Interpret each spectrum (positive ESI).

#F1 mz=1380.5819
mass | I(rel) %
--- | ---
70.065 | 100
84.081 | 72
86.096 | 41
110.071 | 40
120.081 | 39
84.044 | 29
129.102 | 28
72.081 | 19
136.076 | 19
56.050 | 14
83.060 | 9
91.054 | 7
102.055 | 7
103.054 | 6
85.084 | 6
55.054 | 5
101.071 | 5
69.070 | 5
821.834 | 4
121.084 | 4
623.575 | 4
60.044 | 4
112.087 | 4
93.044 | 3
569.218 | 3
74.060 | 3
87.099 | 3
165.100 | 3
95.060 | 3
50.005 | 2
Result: Fragments with one fitting formula: 136.076 C8H10NO+, 129.102 C6H13N2O+, 120.081 C8H10N+, 110.071 C5H8N3+, 103.054 C8H7+, 102.055 C4H8NO2+, 91.054 C7H7+, 86.096 C5H12N+, 84.081 C5H10N+, 84.044 C4H6NO+, 83.060 C4H7N2+, 72.081 C4H10N+, 70.065 C4H8N+, 56.050 C3H6N+, 55.054 C4H7+. No confident formula. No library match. Retention 4.9 min.

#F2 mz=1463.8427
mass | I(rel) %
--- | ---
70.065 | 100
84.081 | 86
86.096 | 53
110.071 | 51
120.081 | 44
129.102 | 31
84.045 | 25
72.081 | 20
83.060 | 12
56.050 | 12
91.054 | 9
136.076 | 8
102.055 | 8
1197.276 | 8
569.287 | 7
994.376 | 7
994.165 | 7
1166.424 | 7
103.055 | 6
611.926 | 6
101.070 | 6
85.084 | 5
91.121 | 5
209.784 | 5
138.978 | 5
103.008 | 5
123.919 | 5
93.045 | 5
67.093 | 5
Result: Fragments with one fitting formula: 136.076 C8H10NO+, 129.102 C6H13N2O+, 120.081 C8H10N+, 110.071 C5H8N3+, 103.055 C8H7+, 102.055 C4H8NO2+, 101.070 C4H9N2O+, 91.054 C7H7+, 86.096 C5H12N+, 84.081 C5H10N+, 84.045 C4H6NO+, 83.060 C4H7N2+, 72.081 C4H10N+, 70.065 C4H8N+, 56.050 C3H6N+. No confident formula. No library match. Retention 5.0 min.

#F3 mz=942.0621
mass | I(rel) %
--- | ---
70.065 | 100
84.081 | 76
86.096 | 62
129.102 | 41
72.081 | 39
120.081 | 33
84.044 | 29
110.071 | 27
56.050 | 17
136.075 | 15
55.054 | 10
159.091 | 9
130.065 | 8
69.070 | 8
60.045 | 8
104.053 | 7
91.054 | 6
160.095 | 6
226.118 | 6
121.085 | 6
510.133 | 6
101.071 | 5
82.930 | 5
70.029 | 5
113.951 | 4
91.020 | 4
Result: Fragments with one fitting formula: 159.091 C10H11N2+, 136.075 C8H10NO+, 130.065 C9H8N+, 129.102 C6H13N2O+, 120.081 C8H10N+, 110.071 C5H8N3+, 101.071 C4H9N2O+, 91.054 C7H7+, 86.096 C5H12N+, 84.081 C5H10N+, 84.044 C4H6NO+, 72.081 C4H10N+, 70.065 C4H8N+, 69.070 C5H9+, 60.045 C2H6NO+, 56.050 C3H6N+, 55.054 C4H7+. No confident formula. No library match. Retention 5.0 min.

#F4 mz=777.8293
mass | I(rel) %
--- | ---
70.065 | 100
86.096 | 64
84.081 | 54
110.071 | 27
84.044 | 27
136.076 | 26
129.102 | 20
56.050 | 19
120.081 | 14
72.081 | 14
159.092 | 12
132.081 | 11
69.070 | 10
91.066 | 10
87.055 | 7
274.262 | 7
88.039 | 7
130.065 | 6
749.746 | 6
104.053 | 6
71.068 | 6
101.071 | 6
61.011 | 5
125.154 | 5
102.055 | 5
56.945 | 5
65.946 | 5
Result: Fragments with one fitting formula: 159.092 C10H11N2+, 136.076 C8H10NO+, 132.081 C9H10N+, 130.065 C9H8N+, 129.102 C6H13N2O+, 120.081 C8H10N+, 110.071 C5H8N3+, 102.055 C4H8NO2+, 101.071 C4H9N2O+, 88.039 C3H6NO2+, 87.055 C3H7N2O+, 86.096 C5H12N+, 84.081 C5H10N+, 84.044 C4H6NO+, 72.081 C4H10N+, 70.065 C4H8N+, 69.070 C5H9+, 56.050 C3H6N+. No confident formula. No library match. Retention 5.1 min.

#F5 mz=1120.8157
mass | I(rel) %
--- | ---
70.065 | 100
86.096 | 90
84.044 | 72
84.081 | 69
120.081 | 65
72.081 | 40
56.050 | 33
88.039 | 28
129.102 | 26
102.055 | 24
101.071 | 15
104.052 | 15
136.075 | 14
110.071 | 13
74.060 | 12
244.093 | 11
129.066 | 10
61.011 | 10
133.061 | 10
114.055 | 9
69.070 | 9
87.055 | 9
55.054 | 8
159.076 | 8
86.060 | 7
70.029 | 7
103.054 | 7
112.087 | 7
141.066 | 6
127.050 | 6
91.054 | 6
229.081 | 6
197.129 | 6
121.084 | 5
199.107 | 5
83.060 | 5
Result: Fragments with one fitting formula: 159.076 C6H11N2O3+, 141.066 C6H9N2O2+, 136.075 C8H10NO+, 129.102 C6H13N2O+, 129.066 C5H9N2O2+, 127.050 C5H7N2O2+, 120.081 C8H10N+, 114.055 C5H8NO2+, 112.087 C5H10N3+, 110.071 C5H8N3+, 103.054 C8H7+, 102.055 C4H8NO2+, 101.071 C4H9N2O+, 91.054 C7H7+, 88.039 C3H6NO2+, 87.055 C3H7N2O+, 86.096 C5H12N+, 86.060 C4H8NO+, 84.081 C5H10N+, 84.044 C4H6NO+, 74.060 C3H8NO+, 72.081 C4H10N+, 70.065 C4H8N+, 70.029 C3H4NO+, 69.070 C5H9+, 56.050 C3H6N+, 55.054 C4H7+. No confident formula. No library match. Retention 5.1 min.

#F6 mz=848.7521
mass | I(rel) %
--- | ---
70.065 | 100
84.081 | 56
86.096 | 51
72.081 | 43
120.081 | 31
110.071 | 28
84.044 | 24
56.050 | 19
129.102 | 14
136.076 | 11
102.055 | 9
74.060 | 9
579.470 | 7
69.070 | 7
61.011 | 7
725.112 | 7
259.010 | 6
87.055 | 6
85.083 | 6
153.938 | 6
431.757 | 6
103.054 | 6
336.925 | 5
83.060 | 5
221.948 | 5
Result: Fragments with one fitting formula: 136.076 C8H10NO+, 129.102 C6H13N2O+, 120.081 C8H10N+, 110.071 C5H8N3+, 103.054 C8H7+, 102.055 C4H8NO2+, 87.055 C3H7N2O+, 86.096 C5H12N+, 84.081 C5H10N+, 84.044 C4H6NO+, 83.060 C4H7N2+, 74.060 C3H8NO+, 72.081 C4H10N+, 70.065 C4H8N+, 69.070 C5H9+, 56.050 C3H6N+. No confident formula. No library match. Retention 5.3 min.

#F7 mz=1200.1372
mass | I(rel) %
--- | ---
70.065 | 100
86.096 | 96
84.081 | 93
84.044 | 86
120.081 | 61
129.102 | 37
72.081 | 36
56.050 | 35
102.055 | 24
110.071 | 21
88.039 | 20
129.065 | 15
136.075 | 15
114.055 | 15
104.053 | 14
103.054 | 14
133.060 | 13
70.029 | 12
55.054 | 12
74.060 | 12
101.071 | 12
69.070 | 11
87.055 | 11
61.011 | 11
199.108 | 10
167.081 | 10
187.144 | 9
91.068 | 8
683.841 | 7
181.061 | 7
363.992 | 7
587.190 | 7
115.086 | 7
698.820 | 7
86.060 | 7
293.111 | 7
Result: Fragments with one fitting formula: 167.081 C8H11N2O2+, 136.075 C8H10NO+, 129.102 C6H13N2O+, 129.065 C5H9N2O2+, 120.081 C8H10N+, 115.086 C5H11N2O+, 114.055 C5H8NO2+, 110.071 C5H8N3+, 103.054 C8H7+, 102.055 C4H8NO2+, 101.071 C4H9N2O+, 88.039 C3H6NO2+, 87.055 C3H7N2O+, 86.096 C5H12N+, 86.060 C4H8NO+, 84.081 C5H10N+, 84.044 C4H6NO+, 74.060 C3H8NO+, 72.081 C4H10N+, 70.065 C4H8N+, 70.029 C3H4NO+, 69.070 C5H9+, 56.050 C3H6N+, 55.054 C4H7+. No confident formula. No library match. Retention 5.3 min.

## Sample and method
Source: Mus musculus
Instrument: Q Exactive
Material: jejunum
Genotype: Baat knockout
Extract: 70% methanol
Title: BAAT knockout mouse metabolome
